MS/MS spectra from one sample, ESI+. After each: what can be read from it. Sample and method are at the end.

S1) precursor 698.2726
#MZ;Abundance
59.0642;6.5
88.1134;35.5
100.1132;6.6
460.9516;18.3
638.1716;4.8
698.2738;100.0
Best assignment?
Fragments with one fitting formula: 100.1132 C6H14N+, 88.1134 C5H14N+. Retention time: 4.0 min.

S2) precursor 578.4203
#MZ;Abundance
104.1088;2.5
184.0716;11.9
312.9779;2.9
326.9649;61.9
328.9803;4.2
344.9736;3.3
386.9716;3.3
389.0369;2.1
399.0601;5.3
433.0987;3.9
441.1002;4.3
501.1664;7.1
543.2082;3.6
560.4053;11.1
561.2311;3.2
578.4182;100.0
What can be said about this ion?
Best ion formula, uncertain: C30H61NO7P+. Retention time: 3.5 min.

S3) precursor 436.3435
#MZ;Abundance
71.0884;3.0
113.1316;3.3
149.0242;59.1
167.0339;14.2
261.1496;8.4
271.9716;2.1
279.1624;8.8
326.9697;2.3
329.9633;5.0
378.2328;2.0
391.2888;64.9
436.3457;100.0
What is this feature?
Likely formula C26H42O4 ([M+NH4]+, ion C26H46NO4+). A better scan would help confirm this. Retention time: 3.8 min.
Peak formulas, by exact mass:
- 149.0242 = C8H5O3+
- 167.0339 = C8H7O4+
- 391.2888 = C24H39O4+
- 436.3457 = C26H46NO4+ (precursor)

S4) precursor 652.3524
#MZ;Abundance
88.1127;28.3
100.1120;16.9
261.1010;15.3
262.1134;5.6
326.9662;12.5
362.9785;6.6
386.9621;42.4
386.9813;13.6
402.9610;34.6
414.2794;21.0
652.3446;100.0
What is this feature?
Fragments with one fitting formula: 100.1120 C6H14N+, 88.1127 C5H14N+. Retention time: 3.5 min.

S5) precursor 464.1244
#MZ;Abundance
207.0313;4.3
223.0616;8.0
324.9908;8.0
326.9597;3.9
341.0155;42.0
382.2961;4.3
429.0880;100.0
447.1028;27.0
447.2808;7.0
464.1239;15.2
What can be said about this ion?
Likely siloxane background ion. Retention time: 3.6 min.

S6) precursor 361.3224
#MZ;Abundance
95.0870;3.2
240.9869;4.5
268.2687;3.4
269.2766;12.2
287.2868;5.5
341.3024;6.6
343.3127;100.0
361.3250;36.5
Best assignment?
Best ion formula, uncertain: C21H43O4+. What was isolated is the M+2 isotope of that ion. Retention time: 3.7 min.

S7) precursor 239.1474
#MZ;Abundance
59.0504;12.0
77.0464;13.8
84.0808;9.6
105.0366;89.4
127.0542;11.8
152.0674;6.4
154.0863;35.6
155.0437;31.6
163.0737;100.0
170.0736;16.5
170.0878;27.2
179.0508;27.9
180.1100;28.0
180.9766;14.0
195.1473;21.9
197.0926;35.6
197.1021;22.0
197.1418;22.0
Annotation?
Fragments with one fitting formula: 84.0808 C5H10N+, 59.0504 C3H7O+. Retention time: 3.9 min.

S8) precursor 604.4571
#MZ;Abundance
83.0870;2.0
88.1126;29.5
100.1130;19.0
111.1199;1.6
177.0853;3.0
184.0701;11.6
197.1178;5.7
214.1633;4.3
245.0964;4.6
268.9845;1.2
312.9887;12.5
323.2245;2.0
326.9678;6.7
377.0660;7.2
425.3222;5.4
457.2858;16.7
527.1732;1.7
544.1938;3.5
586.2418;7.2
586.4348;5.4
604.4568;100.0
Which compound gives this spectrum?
Fragments with one fitting formula: 100.1130 C6H14N+, 88.1126 C5H14N+, 83.0870 C6H11+. Retention time: 3.5 min.

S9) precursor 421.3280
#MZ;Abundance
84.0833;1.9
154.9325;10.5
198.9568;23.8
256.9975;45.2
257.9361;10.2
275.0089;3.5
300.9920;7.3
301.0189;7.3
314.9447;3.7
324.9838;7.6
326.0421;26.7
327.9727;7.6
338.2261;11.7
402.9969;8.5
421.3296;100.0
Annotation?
Best ion formula, uncertain: C24H46NaO4+. This ion alone may not settle the call. Retention time: 3.9 min.

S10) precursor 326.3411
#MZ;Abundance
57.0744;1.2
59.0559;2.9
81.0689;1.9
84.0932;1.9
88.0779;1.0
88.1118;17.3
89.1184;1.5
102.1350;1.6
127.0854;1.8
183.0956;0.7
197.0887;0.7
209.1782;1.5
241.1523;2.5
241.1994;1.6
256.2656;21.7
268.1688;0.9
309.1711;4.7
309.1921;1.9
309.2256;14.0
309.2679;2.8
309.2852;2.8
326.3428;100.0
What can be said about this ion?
Likely formula C21H43NO ([M+H]+, ion C21H44NO+). Retention time: 4.1 min.
Peak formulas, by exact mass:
- 88.1118 = C5H14N+
- 256.2656 = C16H34NO+
- 326.3428 = C21H44NO+ (precursor)

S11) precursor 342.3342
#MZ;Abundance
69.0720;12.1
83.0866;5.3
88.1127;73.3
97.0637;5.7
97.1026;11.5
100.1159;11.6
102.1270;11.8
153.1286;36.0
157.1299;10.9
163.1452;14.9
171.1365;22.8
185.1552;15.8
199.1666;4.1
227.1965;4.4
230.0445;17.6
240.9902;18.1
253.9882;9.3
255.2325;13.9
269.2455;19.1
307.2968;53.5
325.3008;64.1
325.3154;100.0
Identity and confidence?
Mass differences fit H2O + NH3 to 307.2968. Fragments with one fitting formula: 97.1026 C7H13+, 88.1127 C5H14N+, 83.0866 C6H11+. Retention time: 4.1 min.

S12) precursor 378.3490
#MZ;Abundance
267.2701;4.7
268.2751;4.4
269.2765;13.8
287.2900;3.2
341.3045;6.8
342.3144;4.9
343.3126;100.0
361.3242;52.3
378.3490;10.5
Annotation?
Best ion formula, uncertain: C21H46NO4+. What was isolated is the M+2 isotope of that ion. Retention time: 3.5 min.

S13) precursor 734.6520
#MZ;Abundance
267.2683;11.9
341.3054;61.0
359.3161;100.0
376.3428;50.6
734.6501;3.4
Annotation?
Tentatively the lipid MG 18:0 (C21H42O4, [2M+NH4]+). This ion alone may not settle the call. Retention time: 3.6 min.
Peak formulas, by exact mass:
- 267.2683 = C18H35O+
- 341.3054 = C21H41O3+
- 359.3161 = C21H43O4+
- 376.3428 = C21H46NO4+
- 734.6501 = C42H88NO8+ (precursor)

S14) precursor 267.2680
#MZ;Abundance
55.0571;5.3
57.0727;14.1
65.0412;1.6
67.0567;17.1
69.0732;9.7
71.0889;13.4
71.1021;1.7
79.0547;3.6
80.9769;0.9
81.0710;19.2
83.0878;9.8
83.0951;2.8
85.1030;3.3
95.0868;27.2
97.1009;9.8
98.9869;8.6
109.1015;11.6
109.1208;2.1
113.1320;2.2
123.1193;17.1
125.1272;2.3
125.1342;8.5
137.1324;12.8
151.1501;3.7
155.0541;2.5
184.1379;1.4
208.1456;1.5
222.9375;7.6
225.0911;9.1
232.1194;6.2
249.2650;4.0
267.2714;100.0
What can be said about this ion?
Composition C18H35O+; not identified further. A better scan would help confirm this. Retention time: 3.6 min.

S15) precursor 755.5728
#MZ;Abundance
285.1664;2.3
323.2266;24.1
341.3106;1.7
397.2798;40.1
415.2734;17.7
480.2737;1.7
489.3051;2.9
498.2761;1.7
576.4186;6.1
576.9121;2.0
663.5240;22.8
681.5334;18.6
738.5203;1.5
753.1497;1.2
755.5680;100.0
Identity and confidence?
Formula candidates: C42H80N2O7P+ 0.26. Retention time: 3.6 min.

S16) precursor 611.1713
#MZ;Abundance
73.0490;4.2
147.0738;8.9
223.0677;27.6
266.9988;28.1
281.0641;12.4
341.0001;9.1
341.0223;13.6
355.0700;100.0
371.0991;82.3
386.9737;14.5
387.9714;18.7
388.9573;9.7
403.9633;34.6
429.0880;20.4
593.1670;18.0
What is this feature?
Likely siloxane background ion. Retention time: 3.9 min.

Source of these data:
Study design: Lipidomics of plasma, kidney, sciatic nerve and retina from control (db/m) and diabetic (db/db) mice. The study compares diabetic with control animals within each tissue to look at microvascular complications.
This injection: run type: pooled QC
Data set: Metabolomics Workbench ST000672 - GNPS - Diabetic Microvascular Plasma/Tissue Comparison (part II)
